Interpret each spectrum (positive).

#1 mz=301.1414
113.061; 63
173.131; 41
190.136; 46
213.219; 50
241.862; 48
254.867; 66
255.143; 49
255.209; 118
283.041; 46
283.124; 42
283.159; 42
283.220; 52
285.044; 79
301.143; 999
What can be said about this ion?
Best ion formula, uncertain: C16H22NaO4+. This ion alone may not settle the call. tR 20.6 min.

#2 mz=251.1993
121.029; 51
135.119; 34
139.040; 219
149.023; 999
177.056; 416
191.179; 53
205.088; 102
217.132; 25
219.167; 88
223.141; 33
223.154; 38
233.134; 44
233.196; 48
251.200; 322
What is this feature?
Best ion formula, uncertain: C16H27O2+. This scan alone may not settle the call. Some main peaks are unassigned, so the spectrum may be mixed. tR 20.6 min.

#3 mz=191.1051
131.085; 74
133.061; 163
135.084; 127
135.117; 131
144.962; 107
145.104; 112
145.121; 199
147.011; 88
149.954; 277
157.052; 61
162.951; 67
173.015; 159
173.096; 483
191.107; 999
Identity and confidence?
Best ion formula, uncertain: C12H15O2+. tR 20.6 min.

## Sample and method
MS platform: TripleTOF 5600
Run type: pooled QC
Method: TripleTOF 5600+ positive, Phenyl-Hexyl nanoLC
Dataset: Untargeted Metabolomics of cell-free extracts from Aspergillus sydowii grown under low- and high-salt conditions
